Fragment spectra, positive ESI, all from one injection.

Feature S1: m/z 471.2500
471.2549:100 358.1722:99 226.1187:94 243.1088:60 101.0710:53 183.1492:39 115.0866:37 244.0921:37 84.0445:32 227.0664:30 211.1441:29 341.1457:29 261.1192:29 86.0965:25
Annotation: By mass alone: 115.0866 C5H11N2O+, 101.0710 C4H9N2O+, 86.0965 C5H12N+, 84.0445 C4H6NO+. Commonly read as 86.0965 (leucine or isoleucine immonium), 84.0445 (glutamate or glutamine fragment), though other structures fit. RT = 32 s

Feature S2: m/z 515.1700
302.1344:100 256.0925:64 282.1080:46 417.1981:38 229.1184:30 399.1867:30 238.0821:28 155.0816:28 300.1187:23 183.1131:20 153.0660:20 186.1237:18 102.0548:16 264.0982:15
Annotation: By mass alone: 155.0816 C7H11N2O2+, 153.0660 C7H9N2O2+, 102.0548 C4H8NO2+. RT = 38 s

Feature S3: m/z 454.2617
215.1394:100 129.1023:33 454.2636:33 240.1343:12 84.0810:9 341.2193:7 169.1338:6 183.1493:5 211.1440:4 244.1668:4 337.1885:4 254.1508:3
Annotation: By mass alone: 169.1338 C9H17N2O+, 129.1023 C6H13N2O+, 84.0810 C5H10N+. RT = 44 s

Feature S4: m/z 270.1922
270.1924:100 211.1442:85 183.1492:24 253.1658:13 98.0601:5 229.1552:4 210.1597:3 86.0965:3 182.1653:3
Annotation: Tentatively cyclo(L-Leu-Arg), CC(C)CC1NC(=O)C(CCCNC(=N)N)NC1=O or a related isomer (C12H23N5O2, [M+H]+). Class: Carboxylic acids and derivatives. RT = 44 s.
Chance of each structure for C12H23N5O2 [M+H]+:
cyclo(L-Leu-Arg), CC(C)CC1NC(=O)C(CCCNC(=N)N)NC1=O 0.36
CCC(C)C1NC(=O)C(CCCNC(=N)N)NC1=O (in silico) 0.08
not listed 0.56
Peak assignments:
270.1924 C12H24N5O2+ precursor
253.1658 C12H21N4O2+ loss of NH3
211.1442 C11H19N2O2+ loss of CH5N3
183.1492 C10H19N2O+ loss of C2H5N3O
98.0601 C5H8NO+ loss of C7H16N4O

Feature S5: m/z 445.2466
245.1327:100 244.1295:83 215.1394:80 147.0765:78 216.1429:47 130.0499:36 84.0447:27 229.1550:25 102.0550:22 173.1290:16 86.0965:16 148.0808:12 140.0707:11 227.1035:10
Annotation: By mass alone: 173.1290 C8H17N2O2+, 147.0765 C5H11N2O3+, 140.0707 C7H10NO2+, 130.0499 C5H8NO3+, 102.0550 C4H8NO2+, 86.0965 C5H12N+, 84.0447 C4H6NO+. Commonly read as 86.0965 (leucine or isoleucine immonium), 84.0447 (glutamate or glutamine fragment), though other structures fit. RT = 49 s

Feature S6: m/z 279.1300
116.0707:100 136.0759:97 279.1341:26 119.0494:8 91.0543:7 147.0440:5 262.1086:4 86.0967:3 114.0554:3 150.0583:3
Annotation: Tentative formulas, best first: C9H19N4O6+, score 0.80. The first would be C9H18N4O6 as [M+H]+. If C9H19N4O6+: fragments: 136.0759 C8H10NO+, 116.0707 C5H10NO2+, 91.0543 C7H7+. RT = 53 s

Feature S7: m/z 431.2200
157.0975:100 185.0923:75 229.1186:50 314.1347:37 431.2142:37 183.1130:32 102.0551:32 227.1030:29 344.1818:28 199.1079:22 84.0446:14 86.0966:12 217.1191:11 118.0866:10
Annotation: By mass alone: 157.0975 C7H13N2O2+, 118.0866 C5H12NO2+, 102.0551 C4H8NO2+, 86.0966 C5H12N+, 84.0446 C4H6NO+. RT = 53 s

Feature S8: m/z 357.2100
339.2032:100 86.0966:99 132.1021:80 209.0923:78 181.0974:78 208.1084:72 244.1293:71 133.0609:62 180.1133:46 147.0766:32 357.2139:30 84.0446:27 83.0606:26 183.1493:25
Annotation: By mass alone: 147.0766 C5H11N2O3+, 132.1021 C6H14NO2+, 86.0966 C5H12N+, 84.0446 C4H6NO+, 83.0606 C4H7N2+. Commonly read as 86.0966 (leucine or isoleucine immonium), 84.0446 (glutamate or glutamine fragment), though other structures fit. RT = 58 s

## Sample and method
Listed for the study as a whole: Pseudomonas, Bacillus
MS platform: Q Exactive
Medium: LB agar
Time: 96 h
Project: Pseud Bac timecourse 2
